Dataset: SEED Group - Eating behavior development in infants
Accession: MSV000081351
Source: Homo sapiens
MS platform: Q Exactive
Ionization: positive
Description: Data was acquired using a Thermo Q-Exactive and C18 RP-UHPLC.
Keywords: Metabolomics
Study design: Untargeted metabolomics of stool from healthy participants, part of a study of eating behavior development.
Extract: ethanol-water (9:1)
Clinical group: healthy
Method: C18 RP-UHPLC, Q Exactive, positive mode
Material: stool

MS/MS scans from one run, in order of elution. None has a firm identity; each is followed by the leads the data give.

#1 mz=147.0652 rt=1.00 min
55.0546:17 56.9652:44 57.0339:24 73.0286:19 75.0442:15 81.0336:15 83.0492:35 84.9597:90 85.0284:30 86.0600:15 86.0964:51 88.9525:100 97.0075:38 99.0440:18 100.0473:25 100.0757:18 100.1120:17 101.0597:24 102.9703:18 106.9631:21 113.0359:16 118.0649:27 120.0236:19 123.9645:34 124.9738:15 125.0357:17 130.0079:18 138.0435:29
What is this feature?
Precursor loses CH2O2 to 101.0597, CH2O2 + H2O to 83.0492. By mass alone: 101.0597 C5H9O2+, 99.0440 C5H7O2+, 86.0600 C4H8NO+, 85.0284 C4H5O2+, 83.0492 C5H7O+, 81.0336 C5H5O+, 75.0442 C3H7O2+, 73.0286 C3H5O2+, 57.0339 C3H5O+, 55.0546 C4H7+.

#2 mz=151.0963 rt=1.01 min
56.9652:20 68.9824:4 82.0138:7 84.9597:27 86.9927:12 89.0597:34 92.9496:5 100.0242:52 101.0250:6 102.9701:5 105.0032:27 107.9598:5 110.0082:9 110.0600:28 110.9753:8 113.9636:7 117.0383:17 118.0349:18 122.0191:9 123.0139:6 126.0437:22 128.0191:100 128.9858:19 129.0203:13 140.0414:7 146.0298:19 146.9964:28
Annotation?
C6H15O4+; most likely C6H14O4 as [M+H]+. No structure assigned. Much of the strong signal is not assigned to this ion.

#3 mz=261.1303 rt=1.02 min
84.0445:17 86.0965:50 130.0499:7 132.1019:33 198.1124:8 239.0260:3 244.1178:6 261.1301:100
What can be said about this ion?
By mass alone: 132.1019 C6H14NO2+, 86.0965 C5H12N+, 84.0445 C4H6NO+. Possible markers: 86.0965 (leucine or isoleucine immonium), 84.0445 (glutamate or glutamine fragment).

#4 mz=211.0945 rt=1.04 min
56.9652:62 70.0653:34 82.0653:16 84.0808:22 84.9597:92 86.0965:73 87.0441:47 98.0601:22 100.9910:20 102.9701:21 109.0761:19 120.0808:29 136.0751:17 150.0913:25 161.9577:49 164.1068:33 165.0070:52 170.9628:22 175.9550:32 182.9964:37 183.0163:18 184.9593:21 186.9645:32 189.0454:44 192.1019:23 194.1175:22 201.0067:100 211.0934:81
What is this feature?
By mass alone: 120.0808 C8H10N+, 109.0761 C6H9N2+, 87.0441 C4H7O2+, 82.0653 C5H8N+, 70.0653 C4H8N+. Possible markers: 120.0808 (phenylalanine immonium), 70.0653 (proline immonium).

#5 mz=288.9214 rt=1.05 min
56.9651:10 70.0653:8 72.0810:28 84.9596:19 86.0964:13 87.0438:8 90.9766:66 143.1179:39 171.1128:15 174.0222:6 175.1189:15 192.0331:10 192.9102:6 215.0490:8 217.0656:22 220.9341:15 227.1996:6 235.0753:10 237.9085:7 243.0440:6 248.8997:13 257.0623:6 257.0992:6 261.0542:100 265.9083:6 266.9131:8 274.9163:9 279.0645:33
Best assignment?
Reads as inorganic or metal-containing ion. This scan alone may not settle the call. Confidence 0.78.

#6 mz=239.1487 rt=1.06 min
73.0286:36[C3H5O2+] 84.9597:7 89.0597:100[C4H9O2+ (piece *CCOCCO)] 107.0702:4[C4H11O3+ (piece *OCCOCCO)] 133.0858:42 177.1122:5[C8H17O4+ (piece *CCOCCOCCOCCO)] 195.1225:25[C8H19O5+] 222.1100:6 223.1175:4[C9H19O6+] 239.1496:4[C10H23O6+ precursor]
Identity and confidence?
[M+H]+ of C10H22O6, probably pentaethylene glycol, OCCOCCOCCOCCOCCO. Confidence 0.87.
Structure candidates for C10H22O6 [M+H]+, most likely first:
- pentaethylene glycol, OCCOCCOCCOCCOCCO: 87%
- none of these: 13%

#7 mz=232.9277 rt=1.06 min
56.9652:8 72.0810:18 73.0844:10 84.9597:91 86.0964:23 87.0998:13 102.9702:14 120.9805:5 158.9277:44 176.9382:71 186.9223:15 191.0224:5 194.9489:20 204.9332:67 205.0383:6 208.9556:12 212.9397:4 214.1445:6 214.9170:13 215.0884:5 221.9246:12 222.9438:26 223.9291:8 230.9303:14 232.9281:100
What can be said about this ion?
Reads as inorganic or metal-containing ion. Confidence 0.80.

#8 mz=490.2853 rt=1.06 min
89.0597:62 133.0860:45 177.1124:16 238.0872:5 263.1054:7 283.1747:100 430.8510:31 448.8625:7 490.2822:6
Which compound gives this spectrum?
Tentative formulas, best first: C20H44NO12+ (61% of fragment height). By mass alone: 89.0597 C4H9O2+. Possible markers: 89.0597 (polyethylene glycol unit).

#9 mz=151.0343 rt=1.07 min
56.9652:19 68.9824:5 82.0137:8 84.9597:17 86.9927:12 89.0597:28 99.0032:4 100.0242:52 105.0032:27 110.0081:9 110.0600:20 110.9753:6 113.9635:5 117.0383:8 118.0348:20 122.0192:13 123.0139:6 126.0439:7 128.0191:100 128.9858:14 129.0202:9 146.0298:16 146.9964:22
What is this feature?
No confident match or formula.

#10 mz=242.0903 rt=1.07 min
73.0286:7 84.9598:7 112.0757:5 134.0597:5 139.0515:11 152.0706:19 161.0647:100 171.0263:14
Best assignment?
By mass alone: 152.0706 C8H10NO2+, 112.0757 C6H10NO+, 73.0286 C3H5O2+.

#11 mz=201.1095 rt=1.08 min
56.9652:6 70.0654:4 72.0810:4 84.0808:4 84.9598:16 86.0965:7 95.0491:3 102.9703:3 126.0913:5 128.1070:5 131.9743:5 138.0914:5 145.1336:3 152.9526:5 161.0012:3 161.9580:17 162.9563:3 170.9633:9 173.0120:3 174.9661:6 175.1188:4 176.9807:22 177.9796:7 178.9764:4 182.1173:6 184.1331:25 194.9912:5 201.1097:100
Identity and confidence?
By mass alone: 128.1070 C7H14NO+, 126.0913 C7H12NO+, 84.0808 C5H10N+, 72.0810 C4H10N+, 70.0654 C4H8N+. Possible markers: 84.0808 (lysine or pipecolate immonium).

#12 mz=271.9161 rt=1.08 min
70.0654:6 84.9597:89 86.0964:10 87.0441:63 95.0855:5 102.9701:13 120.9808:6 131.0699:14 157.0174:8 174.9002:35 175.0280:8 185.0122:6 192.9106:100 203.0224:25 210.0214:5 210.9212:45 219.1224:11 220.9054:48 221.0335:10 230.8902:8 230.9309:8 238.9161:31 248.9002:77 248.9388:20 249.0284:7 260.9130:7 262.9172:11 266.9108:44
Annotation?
Reads as inorganic or metal-containing ion. Confidence 0.80.

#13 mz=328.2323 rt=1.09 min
59.0496:4[C3H7O+] 87.0440:8[C4H7O2+] 89.0597:100[C4H9O2+] 103.0389:54[C4H7O3+] 103.0752:9[C5H11O2+] 133.0858:66 147.0653:4[C6H11O4+] 177.1120:22[C8H17O4+] 191.0912:4 195.1226:5[C8H19O5+] 239.1489:4[C10H23O6+] 265.1274:9 283.1744:72[C12H27O7+] 284.1779:5 328.2320:4[C14H34NO7+ precursor]
Identity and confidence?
C14H34NO7+; most likely C14H30O7 as [M+NH4]+. No structure assigned. Confidence 0.86.
Structure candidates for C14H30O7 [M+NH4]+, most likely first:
- CCOCCOCCOCCOCCOCCOCCO: 54%
- none of these: 46%

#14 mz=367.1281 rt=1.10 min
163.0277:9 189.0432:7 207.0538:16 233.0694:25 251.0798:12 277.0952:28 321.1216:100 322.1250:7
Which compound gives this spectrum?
Tentative formulas, best first: C12H23N4O7S+ (81% of fragment height).

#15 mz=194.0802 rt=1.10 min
56.9652:5 70.0653:6[C4H8N+] 84.9597:13 86.0964:4 89.0597:100[C4H9O2+] 90.0630:8 94.0649:4[C6H8N+] 95.0491:6[C6H7O+] 98.0599:6[C5H8NO+] 107.0701:9 111.0439:5[C6H7O2+] 112.0755:10[C6H10NO+] 133.0857:21 136.0756:19[C8H10NO+] 136.1122:5 150.0913:18[C9H12NO+] 150.1277:5 151.0964:5 154.0861:6 168.1017:20 172.9533:6 178.0859:4 178.1226:5
What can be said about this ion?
C10H12NO3+; most likely C10H11NO3 as [M+H]+. No structure assigned. Confidence 0.71.

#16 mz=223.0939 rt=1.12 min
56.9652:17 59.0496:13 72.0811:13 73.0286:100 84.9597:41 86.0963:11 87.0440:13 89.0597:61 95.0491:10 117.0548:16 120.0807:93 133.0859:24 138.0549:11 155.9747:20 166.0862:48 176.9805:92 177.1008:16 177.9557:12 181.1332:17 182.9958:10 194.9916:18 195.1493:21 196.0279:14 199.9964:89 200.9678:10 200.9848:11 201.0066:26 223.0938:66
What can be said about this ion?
By mass alone: 120.0807 C8H10N+, 117.0548 C5H9O3+, 95.0491 C6H7O+, 89.0597 C4H9O2+, 87.0440 C4H7O2+, 86.0963 C5H12N+, 73.0286 C3H5O2+, 72.0811 C4H10N+, 59.0496 C3H7O+. Possible markers: 120.0807 (phenylalanine immonium), 89.0597 (polyethylene glycol unit).

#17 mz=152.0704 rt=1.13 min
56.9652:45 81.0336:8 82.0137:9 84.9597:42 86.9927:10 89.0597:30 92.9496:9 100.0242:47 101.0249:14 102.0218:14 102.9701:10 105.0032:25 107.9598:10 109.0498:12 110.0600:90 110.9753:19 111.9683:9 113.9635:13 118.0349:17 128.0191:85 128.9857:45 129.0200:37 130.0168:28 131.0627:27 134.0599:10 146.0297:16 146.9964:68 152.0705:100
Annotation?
C8H10NO2+; most likely C8H9NO2 as [M+H]+. No structure assigned. Much of the strong signal is not assigned to this ion.

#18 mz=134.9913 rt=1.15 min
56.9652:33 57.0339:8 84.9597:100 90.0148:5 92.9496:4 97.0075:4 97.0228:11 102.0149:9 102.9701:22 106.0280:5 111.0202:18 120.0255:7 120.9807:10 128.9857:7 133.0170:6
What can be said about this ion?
Reads as inorganic or metal-containing ion. This scan alone may not settle the call. Confidence 0.78.

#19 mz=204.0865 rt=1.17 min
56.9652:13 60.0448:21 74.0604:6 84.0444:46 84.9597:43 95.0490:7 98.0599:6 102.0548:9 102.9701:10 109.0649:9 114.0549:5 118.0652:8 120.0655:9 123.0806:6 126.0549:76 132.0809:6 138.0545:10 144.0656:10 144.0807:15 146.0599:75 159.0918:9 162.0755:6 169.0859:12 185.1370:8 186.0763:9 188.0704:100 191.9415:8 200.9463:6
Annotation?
Ion formula C8H14NO5+; adduct and structure open. Much of the strong signal is not assigned to this ion.
